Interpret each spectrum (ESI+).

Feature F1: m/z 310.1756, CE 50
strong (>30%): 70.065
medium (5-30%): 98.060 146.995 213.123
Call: C15H24N3O4+; most likely C15H23N3O4 as [M+H]+. No structure assigned. Estimated probability 0.88. It comes off at 7.2 min.
Candidates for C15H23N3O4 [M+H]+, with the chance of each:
Pro-Pro-Pro, O=C(O)C1CCCN1C(=O)C1CCCN1C(=O)C1CCCN1 (41%)
CC=C(NC(=O)C1CCCN1C(=O)C1CCCN1)C(=O)OC (in silico) (4%)
something else (55%)
Peak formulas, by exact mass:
70.065 C4H8N+
98.060 C5H8NO+
213.123 C10H17N2O3+ (loss of C5H7NO)

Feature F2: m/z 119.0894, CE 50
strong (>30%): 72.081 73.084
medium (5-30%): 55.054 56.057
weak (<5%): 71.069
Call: Losses from the precursor: CH2O2 to 73.084. No formula scored well. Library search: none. It comes off at 7.2 min.

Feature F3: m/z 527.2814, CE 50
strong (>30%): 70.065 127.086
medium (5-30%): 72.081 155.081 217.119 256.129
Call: Best ion formula, uncertain: C23H39N6O8+. Likely class: Polypeptides. Estimated probability 0.70. It comes off at 7.2 min.
Peak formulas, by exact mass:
70.065 C4H8N+
72.081 C4H10N+
127.086 C6H11N2O+
155.081 C7H11N2O2+
256.129 C11H18N3O4+

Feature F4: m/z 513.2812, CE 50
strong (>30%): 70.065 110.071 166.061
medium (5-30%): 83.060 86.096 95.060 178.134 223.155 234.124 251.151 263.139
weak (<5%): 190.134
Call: Tentatively Angiotensin I/II (5-8), CCC(C)C(N)C(=O)NC(Cc1cnc[nH]1)C(=O)N1CCCC1C(=O)NC(Cc1ccccc1)C(=O)O or a related isomer (C26H36N6O5, [M+H]+). Likely class: Polypeptides. Estimated probability 0.55. It comes off at 7.2 min.
Candidates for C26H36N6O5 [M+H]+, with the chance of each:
Angiotensin I/II (5-8), CCC(C)C(N)C(=O)NC(Cc1cnc[nH]1)C(=O)N1CCCC1C(=O)NC(Cc1ccccc1)C(=O)O (55%)
CC(C)CC(N)C(=O)NC(Cc1cnc[nH]1)C(=O)N1CCCC1C(=O)NC(Cc1ccccc1)C(=O)O (in silico) (5%)
something else (40%)
Peak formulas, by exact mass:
70.065 C4H8N+
83.060 C4H7N2+
86.096 C5H12N+
95.060 C5H7N2+
110.071 C5H8N3+
166.061 C7H8N3O2+
178.134 C10H16N3+
190.134 C11H16N3+
223.155 C11H19N4O+
234.124 C12H16N3O2+
251.151 C12H19N4O2+
263.139 C14H19N2O3+

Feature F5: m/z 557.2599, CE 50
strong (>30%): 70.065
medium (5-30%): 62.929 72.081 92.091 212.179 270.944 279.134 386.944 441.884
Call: Best ion formula, uncertain: C28H37N4O8+. A better scan would help confirm this. Estimated probability 0.81. It comes off at 7.2 min.
Candidates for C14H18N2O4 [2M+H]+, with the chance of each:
prolyltyrosine, O=C(O)C(Cc1ccc(O)cc1)NC(=O)C1CCCN1 (30%)
tyrosyl-proline, NC(Cc1ccc(O)cc1)C(=O)N1CCCC1C(=O)O (3%)
something else (67%)
Peak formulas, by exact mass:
70.065 C4H8N+
72.081 C4H10N+
279.134 C14H19N2O4+

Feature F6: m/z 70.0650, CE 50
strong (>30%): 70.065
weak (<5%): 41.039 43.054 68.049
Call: Composition C4H8N+; not identified further. Estimated probability 0.99. It comes off at 7.2 min.
Peak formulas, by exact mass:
41.039 C3H5+ (loss of CH3N)
43.054 C3H7+ (loss of HCN)
70.065 C4H8N+ (precursor)

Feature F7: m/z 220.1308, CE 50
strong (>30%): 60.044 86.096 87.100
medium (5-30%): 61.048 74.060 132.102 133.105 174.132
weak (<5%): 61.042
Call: Small ions: 132.102 C6H14NO2+, 86.096 C5H12N+, 74.060 C3H8NO+, 60.044 C2H6NO+. No formula scored well. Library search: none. The spectrum may be mixed. It comes off at 7.2 min.

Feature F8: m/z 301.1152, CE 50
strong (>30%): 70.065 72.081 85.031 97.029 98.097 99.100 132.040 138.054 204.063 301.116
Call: C14H18N2NaO4+; most likely C14H18N2O4 as [M+Na]+. No structure assigned. Likely class: Carboxylic acids and derivatives. Estimated probability 0.85. It comes off at 7.2 min.
Candidates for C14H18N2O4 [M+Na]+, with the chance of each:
prolyltyrosine, O=C(O)C(Cc1ccc(O)cc1)NC(=O)C1CCCN1 (23%)
tyrosyl-proline, NC(Cc1ccc(O)cc1)C(=O)N1CCCC1C(=O)O (6%)
something else (71%)
Peak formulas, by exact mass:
70.065 C4H8N+
72.081 C4H10N+
97.029 C5H5O2+
98.097 C6H12N+
138.054 C7H8NO2+
204.063 C9H11NNaO3+ (loss of C5H7NO)
301.116 C14H18N2NaO4+ (precursor)

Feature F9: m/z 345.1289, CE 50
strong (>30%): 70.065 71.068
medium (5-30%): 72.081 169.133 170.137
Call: Small ions: 169.133 C9H17N2O+, 72.081 C4H10N+, 70.065 C4H8N+. No formula scored well. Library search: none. The spectrum may be mixed. It comes off at 7.3 min.

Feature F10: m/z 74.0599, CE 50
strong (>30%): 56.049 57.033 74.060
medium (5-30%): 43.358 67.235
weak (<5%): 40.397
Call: C3H8NO+; most likely C3H7NO as [M+H]+. No structure assigned. Estimated probability 0.89. It comes off at 7.3 min.
Candidates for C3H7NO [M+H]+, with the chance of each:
Aminoacetone, CC(=O)CN (39%)
Propanamide, CCC(N)=O (9%)
2-aminoprop-2-en-1-ol, C=C(N)CO (3%)
something else (49%)
Peak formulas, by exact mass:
56.049 C3H6N+ (loss of H2O)
57.033 C3H5O+ (loss of NH3)
74.060 C3H8NO+ (precursor)

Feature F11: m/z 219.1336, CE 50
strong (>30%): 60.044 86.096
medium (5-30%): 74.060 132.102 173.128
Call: C9H19N2O4+; most likely C9H18N2O4 as [M+H]+. No structure assigned. Likely class: Carboxylic acids and derivatives. Estimated probability 0.98. It comes off at 7.3 min.
Candidates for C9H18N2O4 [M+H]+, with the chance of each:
Serylleucine, CC(C)CC(NC(=O)C(N)CO)C(=O)O (30%)
Ser-Ile, CCC(C)C(NC(=O)C(N)CO)C(=O)O (13%)
something else (57%)
Peak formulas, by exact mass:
60.044 C2H6NO+
74.060 C3H8NO+
86.096 C5H12N+
132.102 C6H14NO2+ (loss of C3H5NO2)
173.128 C8H17N2O2+ (loss of CH2O2)

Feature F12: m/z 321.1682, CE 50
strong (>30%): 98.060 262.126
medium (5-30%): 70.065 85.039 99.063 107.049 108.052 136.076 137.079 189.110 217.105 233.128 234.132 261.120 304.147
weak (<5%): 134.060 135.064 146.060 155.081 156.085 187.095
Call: Likely magnesium adduct ion: MgC12H29N2O4S+. Estimated probability 0.57. The spectrum may be mixed. It comes off at 7.3 min.

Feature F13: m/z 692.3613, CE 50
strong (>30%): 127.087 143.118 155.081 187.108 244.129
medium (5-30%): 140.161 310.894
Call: Tentatively Gly-Val-Tyr, CC(C)C(NC(=O)CN)C(=O)NC(Cc1ccc(O)cc1)C(=O)O or a related isomer (C16H23N3O5, [2M+NH4]+). This ion alone may not settle the call. Estimated probability 0.51. It comes off at 7.3 min.
Peak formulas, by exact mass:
127.087 C6H11N2O+
143.118 C7H15N2O+
155.081 C7H11N2O2+
187.108 C8H15N2O3+
244.129 C10H18N3O4+

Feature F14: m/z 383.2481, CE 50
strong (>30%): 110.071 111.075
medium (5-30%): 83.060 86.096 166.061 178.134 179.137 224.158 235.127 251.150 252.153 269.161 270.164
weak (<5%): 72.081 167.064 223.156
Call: Tentatively CCC(C)C(N)C(=O)NC(Cc1cnc[nH]1)C(=O)NC(CC(C)C)C(=O)O or a related isomer (C18H31N5O4, [M+H]+). Likely class: Polypeptides. What was isolated is the M+1 isotope of that ion. Estimated probability 0.50. It comes off at 7.3 min.

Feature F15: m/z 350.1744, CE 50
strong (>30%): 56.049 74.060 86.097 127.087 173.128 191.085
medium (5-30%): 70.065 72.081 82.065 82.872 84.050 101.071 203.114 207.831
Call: Small ions: 173.128 C8H17N2O2+, 127.087 C6H11N2O+, 101.071 C4H9N2O+, 86.097 C5H12N+, 82.065 C5H8N+, 74.060 C3H8NO+, 72.081 C4H10N+, 70.065 C4H8N+, 56.049 C3H6N+. Formula candidates: C14H28N3O5S+ (86% of fragment height). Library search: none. It comes off at 7.3 min.

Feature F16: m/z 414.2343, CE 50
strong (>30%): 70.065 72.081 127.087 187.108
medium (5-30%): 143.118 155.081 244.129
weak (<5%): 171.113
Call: Tentatively CC(N)C(=O)NC(C(=O)NCC(=O)N1CCCC1C(=O)NC(C)C(=O)O)C(C)C or a related isomer (C18H31N5O6, [M+H]+). Likely class: Polypeptides. Estimated probability 0.51. It comes off at 7.3 min.
Candidates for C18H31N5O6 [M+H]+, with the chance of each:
CC(N)C(=O)NC(C(=O)NCC(=O)N1CCCC1C(=O)NC(C)C(=O)O)C(C)C (39%)
CC(NC(=O)C1CCCN1C(=O)CNC(=O)C(C)NC(=O)C(N)C(C)C)C(=O)O (in silico) (3%)
something else (58%)
Peak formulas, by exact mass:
70.065 C4H8N+
72.081 C4H10N+
127.087 C6H11N2O+
143.118 C7H15N2O+
155.081 C7H11N2O2+
171.113 C8H15N2O2+
187.108 C8H15N2O3+
244.129 C10H18N3O4+

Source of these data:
Source: Escherichia coli
MS platform: Thermo Orbitrap Exploris 240
Strain: clinical isolate
Material: culture supernatant
Dose: 4x MIC
Time: 0 h
Project: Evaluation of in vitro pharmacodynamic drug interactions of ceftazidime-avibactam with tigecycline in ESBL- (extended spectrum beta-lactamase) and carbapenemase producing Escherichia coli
